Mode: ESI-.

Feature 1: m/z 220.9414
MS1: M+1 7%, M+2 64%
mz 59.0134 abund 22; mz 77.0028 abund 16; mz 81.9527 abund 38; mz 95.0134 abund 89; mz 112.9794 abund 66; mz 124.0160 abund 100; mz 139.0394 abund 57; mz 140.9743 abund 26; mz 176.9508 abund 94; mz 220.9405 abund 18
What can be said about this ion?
C7H3Cl2O4-; most likely C7H4Cl2O4 as [M-H]-. No structure assigned. Likely class: Benzene and substituted derivatives. (p = 0.97). RT 0.8 min. CE 35.
Chance of each structure for C7H4Cl2O4 [M-H]-: 3,5-dichloro-2,6-dihydroxybenzoic acid, O=C(O)c1c(O)c(Cl)cc(Cl)c1O: 0.20 | 3,5-dichloro-2,4-dihydroxybenzoic acid, O=C(O)c1cc(Cl)c(O)c(Cl)c1O: 0.07 | 3,4-dichloro-2,5-dihydroxybenzoic acid, O=C(O)c1cc(O)c(Cl)c(Cl)c1O: 0.04 | other: 0.69
Assigned peaks: 95.0134 = C5H3O2- (loss of C2Cl2O2) | 112.9794 = C5H2ClO- (loss of C2HClO3) | 176.9508 = C6H3Cl2O2- (loss of CO2) | 220.9405 = precursor

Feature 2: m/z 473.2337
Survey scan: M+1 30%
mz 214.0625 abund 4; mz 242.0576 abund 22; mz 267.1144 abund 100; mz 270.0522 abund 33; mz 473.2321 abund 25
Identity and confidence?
Formula candidates: C22H39N2O5P2- 0.16. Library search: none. RT 0.8 min. CE 35.

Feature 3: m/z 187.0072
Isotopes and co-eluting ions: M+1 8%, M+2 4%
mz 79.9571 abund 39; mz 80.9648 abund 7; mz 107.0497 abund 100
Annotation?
C7H7O4S-; most likely C7H8O4S as [M-H]-. No structure assigned. Likely class: Organic sulfuric acids and derivatives. (p = 1.00). RT 0.8 min. CE 35.
Chance of each structure for C7H8O4S [M-H]-: p-Cresol sulfate, Cc1ccc(OS(=O)(=O)O)cc1: 0.47 | o-cresol sulfate, Cc1ccccc1OS(=O)(=O)O: 0.05 | other: 0.48
Assigned peaks: 80.9648 = HO3S- (loss of C7H6O) | 107.0497 = C7H7O- (loss of SO3)

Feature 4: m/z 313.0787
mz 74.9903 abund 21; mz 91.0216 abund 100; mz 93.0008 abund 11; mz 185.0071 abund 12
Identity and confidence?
Formula candidates: C11H21O6S2- 0.37. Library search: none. RT 0.9 min. CE 35.

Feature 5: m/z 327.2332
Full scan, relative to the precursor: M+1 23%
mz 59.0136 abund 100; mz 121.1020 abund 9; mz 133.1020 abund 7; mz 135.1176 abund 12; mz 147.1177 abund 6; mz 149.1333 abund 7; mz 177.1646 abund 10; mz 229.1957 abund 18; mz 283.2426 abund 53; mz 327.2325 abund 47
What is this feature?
A weak lead: FA 22:6, C22H32O2, [M-H]-. (p = 0.52). RT 1.0 min. CE 35.
Assigned peaks: 59.0136 = C2H3O2- | 121.1020 = C9H13- | 133.1020 = C10H13- (loss of C12H18O2) | 135.1176 = C10H15- (loss of C12H16O2) | 147.1177 = C11H15- (loss of C11H16O2) | 149.1333 = C11H17- (loss of C11H14O2) | 177.1646 = C13H21- (loss of C9H10O2) | 229.1957 = C17H25- (loss of C5H6O2) | 283.2426 = C21H31- (loss of CO2) | 327.2325 = precursor

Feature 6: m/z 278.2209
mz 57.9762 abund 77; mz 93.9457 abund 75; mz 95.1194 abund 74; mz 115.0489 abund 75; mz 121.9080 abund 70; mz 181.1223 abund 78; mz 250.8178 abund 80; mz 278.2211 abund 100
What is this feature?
Ion formula probably C18H29O2-. The selected precursor is its M+1 isotope peak. RT 1.0 min. CE 35.

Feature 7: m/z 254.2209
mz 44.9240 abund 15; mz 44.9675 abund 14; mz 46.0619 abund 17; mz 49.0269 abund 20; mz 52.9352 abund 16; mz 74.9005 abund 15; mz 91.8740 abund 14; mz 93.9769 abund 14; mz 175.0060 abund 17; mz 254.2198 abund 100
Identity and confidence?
Ion formula probably C16H29O2-. The selected precursor is its M+1 isotope peak. RT 1.0 min. CE 35.

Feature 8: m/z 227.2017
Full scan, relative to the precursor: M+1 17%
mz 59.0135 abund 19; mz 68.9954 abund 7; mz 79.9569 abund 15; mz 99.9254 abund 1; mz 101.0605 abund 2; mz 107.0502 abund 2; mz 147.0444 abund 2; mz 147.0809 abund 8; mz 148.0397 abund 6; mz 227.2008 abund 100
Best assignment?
C14H27O2-; most likely C14H28O2 as [M-H]-. No structure assigned. RT 1.0 min. CE 35.

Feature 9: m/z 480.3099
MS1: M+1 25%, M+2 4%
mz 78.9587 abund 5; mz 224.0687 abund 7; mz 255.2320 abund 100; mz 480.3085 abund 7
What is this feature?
C23H47NO7P-; most likely C23H48NO7P as [M-H]-. No structure assigned. Likely class: Glycerophospholipids. (p = 0.99). RT 1.2 min. CE 35.
Chance of each structure for C23H48NO7P [M-H]-: CCCCCCCCCCCCCCCC(=O)OCC(O)COP(=O)(O)OCCN(C)C: 0.30 | other: 0.70
Assigned peaks: 78.9587 = O3P- | 224.0687 = C7H15NO5P- | 255.2320 = C16H31O2- | 480.3085 = precursor

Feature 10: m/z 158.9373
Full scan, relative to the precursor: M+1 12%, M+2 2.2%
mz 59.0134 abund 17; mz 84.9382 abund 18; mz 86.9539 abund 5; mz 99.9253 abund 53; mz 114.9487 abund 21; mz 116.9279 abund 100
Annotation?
Reads as inorganic or metal-containing ion. (p = 0.80). RT 1.2 min. CE 35.

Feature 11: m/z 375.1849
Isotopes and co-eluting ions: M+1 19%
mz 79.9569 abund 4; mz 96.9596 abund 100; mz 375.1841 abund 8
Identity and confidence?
Ion formula probably C18H31O6S-. (p = 0.53). RT 1.3 min. CE 35.
Assigned peaks: 96.9596 = HO4S- | 375.1841 = precursor

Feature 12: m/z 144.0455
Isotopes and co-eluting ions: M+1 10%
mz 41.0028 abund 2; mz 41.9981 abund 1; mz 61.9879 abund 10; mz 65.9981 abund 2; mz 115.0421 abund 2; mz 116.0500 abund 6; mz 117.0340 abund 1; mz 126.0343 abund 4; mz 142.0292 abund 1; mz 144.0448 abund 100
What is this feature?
Composition C9H6NO-; not identified further. (p = 0.99). RT 1.3 min. CE 35.
Assigned peaks: 41.0028 = C2HO- (loss of C7H5N) | 41.9981 = CNO- (loss of C8H6) | 65.9981 = C3NO- (loss of C6H6) | 115.0421 = C8H5N-• | 116.0500 = C8H6N- (loss of CO) | 117.0340 = C8H5O- (loss of HCN) | 144.0448 = precursor

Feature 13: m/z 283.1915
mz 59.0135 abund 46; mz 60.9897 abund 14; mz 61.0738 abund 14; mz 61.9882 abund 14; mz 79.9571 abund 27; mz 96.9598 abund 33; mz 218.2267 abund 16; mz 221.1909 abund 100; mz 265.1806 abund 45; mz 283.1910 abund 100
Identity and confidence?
Composition C16H27O4-; not identified further. The spectrum may be mixed. RT 1.3 min. CE 35.

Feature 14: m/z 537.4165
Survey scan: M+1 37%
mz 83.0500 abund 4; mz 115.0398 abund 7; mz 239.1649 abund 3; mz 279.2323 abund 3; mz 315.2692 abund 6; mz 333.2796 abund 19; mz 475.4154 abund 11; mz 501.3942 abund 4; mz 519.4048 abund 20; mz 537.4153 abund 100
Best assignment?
C32H57O6-; most likely C32H58O6 as [M-H]-. No structure assigned. RT 1.4 min. CE 35.

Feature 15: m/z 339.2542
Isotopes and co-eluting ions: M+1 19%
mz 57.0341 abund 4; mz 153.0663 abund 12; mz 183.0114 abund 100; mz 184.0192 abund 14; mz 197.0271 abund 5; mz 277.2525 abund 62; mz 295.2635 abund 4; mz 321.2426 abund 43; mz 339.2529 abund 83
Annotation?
C20H35O4-; most likely C20H36O4 as [M-H]-. No structure assigned. RT 1.4 min. CE 35.

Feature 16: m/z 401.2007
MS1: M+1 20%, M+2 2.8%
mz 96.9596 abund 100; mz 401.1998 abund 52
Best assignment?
Ion formula probably C20H33O6S-. (p = 0.61). RT 1.4 min. CE 35.
Chance of each structure for C20H34O6S [M-H]-: CC12CCC(O)CC1CCC1C2CCC2(C)C1CC(OS(=O)(=O)O)C2(C)O: 0.10 | other: 0.90
Assigned peaks: 96.9596 = HO4S- | 401.1998 = precursor

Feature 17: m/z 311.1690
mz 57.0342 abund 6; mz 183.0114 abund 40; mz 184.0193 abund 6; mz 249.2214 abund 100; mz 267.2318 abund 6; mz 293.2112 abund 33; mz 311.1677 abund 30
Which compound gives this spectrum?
C17H27O3S-; most likely C17H28O3S as [M-H]-. No structure assigned. The spectrum may be mixed. RT 1.4 min. CE 35.

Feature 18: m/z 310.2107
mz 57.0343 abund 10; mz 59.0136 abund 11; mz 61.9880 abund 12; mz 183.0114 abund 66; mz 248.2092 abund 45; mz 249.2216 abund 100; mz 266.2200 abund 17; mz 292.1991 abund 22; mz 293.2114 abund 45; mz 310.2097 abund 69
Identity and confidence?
Composition C18H29O4-; not identified further. The selected precursor is its M+1 isotope peak. RT 1.5 min. CE 35.

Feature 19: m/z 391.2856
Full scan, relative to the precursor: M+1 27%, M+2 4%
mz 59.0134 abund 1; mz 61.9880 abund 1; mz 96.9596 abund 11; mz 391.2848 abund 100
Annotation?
Composition C24H39O4-; not identified further. This scan alone may not settle the call. RT 1.6 min. CE 35.

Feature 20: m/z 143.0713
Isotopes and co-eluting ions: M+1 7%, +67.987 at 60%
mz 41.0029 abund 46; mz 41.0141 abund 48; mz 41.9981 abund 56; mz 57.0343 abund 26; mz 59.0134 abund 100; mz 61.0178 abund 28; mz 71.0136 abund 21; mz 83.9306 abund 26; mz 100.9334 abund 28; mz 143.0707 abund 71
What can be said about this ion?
Composition C7H11O3-; not identified further. RT 1.7 min. CE 35.

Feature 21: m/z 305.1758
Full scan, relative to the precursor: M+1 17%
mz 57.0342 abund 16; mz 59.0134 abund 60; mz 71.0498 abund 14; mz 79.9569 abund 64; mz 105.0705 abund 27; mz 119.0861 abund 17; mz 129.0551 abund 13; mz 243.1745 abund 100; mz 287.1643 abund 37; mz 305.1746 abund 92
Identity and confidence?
A weak lead: FA 18:5;O2, C18H26O4, [M-H]-. (p = 0.58). RT 1.8 min. CE 35.
Assigned peaks: 57.0342 = C3H5O- | 59.0134 = C2H3O2- | 71.0498 = C4H7O- | 105.0705 = C8H9- | 119.0861 = C9H11- (loss of C9H14O4) | 129.0551 = C6H9O3- (loss of C12H16O) | 243.1745 = C17H23O- (loss of CH2O3) | 287.1643 = C18H23O3- (loss of H2O) | 305.1746 = precursor

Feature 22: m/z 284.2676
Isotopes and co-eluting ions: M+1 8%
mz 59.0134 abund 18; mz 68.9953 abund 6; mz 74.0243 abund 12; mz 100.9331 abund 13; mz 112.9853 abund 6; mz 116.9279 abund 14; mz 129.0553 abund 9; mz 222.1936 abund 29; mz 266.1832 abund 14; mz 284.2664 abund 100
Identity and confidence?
Composition C18H35O2-; not identified further. The selected precursor is its M+1 isotope peak. RT 1.8 min. CE 35.

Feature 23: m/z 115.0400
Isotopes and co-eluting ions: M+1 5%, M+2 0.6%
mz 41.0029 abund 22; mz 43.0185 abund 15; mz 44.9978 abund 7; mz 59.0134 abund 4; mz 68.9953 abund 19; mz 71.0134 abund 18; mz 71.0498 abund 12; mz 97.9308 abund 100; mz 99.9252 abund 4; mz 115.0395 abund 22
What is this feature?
Composition C5H7O3-; not identified further. RT 1.8 min. CE 35.

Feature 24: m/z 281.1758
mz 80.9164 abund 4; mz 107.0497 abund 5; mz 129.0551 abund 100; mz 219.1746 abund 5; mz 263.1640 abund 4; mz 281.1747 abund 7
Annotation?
C16H25O4-; most likely C16H26O4 as [M-H]-. No structure assigned. (p = 0.85) The spectrum may be mixed. RT 1.9 min. CE 35.
Assigned peaks: 107.0497 = C7H7O- (loss of C9H18O3) | 129.0551 = C6H9O3- (loss of C10H16O) | 219.1746 = C15H23O- (loss of CH2O3) | 263.1640 = C16H23O3- (loss of H2O) | 281.1747 = precursor

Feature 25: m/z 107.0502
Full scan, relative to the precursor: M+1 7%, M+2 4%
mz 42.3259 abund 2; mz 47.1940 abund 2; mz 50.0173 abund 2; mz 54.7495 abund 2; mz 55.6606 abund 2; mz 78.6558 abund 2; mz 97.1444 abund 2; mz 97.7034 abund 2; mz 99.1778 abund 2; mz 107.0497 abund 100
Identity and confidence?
Composition C7H7O-; not identified further. May be an in-source fragment. RT 2.2 min. CE 35.

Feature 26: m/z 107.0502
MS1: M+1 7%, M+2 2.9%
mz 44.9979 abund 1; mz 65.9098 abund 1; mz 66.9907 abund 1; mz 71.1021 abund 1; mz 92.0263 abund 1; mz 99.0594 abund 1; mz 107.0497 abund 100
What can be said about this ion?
Ion formula probably C7H7O-. RT 2.3 min. CE 35.

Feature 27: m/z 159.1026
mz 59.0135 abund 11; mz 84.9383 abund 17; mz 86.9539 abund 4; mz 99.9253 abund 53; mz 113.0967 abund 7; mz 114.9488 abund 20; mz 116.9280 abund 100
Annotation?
Composition C8H15O3-; not identified further. Much of the strong signal is not assigned to this ion. The spectrum may be mixed. RT 2.3 min. CE 35.

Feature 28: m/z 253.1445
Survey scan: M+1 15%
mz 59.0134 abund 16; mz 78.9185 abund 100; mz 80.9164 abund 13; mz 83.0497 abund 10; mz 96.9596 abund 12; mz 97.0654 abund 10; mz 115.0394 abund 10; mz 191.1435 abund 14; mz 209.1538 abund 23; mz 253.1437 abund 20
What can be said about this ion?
Composition C14H21O4-; not identified further. Much of the strong signal is not assigned to this ion. RT 2.4 min. CE 35.

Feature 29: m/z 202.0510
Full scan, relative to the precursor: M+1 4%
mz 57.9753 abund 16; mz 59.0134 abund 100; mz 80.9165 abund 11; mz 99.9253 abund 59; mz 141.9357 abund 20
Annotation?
Ion formula probably C11H8NO3-. Much of the strong signal is not assigned to this ion. RT 2.6 min. CE 35.

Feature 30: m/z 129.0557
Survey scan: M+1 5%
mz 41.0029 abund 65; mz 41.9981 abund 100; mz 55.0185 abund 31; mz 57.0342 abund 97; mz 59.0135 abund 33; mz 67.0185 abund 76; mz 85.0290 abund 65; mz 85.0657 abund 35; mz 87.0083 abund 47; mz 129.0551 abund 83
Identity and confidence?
Composition C6H9O3-; not identified further. (p = 1.00). RT 2.9 min. CE 35.
Assigned peaks: 41.0029 = C2HO- (loss of C4H8O2) | 55.0185 = C3H3O- (loss of C3H6O2) | 57.0342 = C3H5O- (loss of C3H4O2) | 59.0135 = C2H3O2- (loss of C4H6O) | 67.0185 = C4H3O- (loss of C2H6O2) | 85.0290 = C4H5O2- (loss of C2H4O) | 85.0657 = C5H9O- (loss of CO2) | 87.0083 = C3H3O3- (loss of C3H6) | 129.0551 = precursor

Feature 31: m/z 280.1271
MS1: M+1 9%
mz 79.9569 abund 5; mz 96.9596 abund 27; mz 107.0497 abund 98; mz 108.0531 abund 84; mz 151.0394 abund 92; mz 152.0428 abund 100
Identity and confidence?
Composition C15H19O5-; not identified further. The selected precursor is its M+1 isotope peak. RT 2.9 min. CE 35.

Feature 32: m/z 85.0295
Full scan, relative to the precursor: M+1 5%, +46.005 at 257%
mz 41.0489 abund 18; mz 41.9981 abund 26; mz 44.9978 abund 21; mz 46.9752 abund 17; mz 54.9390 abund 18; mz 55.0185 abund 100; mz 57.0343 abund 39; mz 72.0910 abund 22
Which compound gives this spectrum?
C4H5O2-; most likely C4H6O2 as [M-H]-. No structure assigned. This scan alone may not settle the call. (p = 0.82). RT 3.0 min. CE 35.
Chance of each structure for C4H6O2 [M-H]-: Methacrylic acid, C=C(C)C(=O)O: 0.39 | Cyclopropane carboxylic acid, O=C(O)C1CC1: 0.06 | other: 0.55
Assigned peaks: 44.9978 = CHO2- (loss of C3H4) | 55.0185 = C3H3O- (loss of CH2O) | 57.0343 = C3H5O- (loss of CO)

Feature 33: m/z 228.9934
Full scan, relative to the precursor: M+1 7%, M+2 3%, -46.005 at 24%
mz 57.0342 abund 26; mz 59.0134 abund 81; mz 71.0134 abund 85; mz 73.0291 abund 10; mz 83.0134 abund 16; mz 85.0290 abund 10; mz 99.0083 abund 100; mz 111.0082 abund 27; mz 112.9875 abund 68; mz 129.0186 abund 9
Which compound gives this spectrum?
Low-mass fragments fit 129.0186 C5H5O4-, 111.0082 C5H3O3-, 99.0083 C4H3O3-, 83.0134 C4H3O2-, 71.0134 C3H3O2-, 59.0134 C2H3O2-. No formula scored well. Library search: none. RT 3.4 min. CE 35.

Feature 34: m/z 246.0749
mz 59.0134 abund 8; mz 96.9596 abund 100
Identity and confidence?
Reads as inorganic or metal-containing ion. (p = 0.80). RT 3.8 min. CE 35.

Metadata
Source: Homo sapiens
MS platform: Thermo Orbitrap Fusion Lumos Tribrid
Sample: method: HILIC negative; treatment: CD19 CAR T cell therapy; clinical group: leukemia, long-term responder to CD19 CAR T therapy; material: bone marrow serum; time: day 28 after CAR T infusion; sample source: Bone marrow serum
Study: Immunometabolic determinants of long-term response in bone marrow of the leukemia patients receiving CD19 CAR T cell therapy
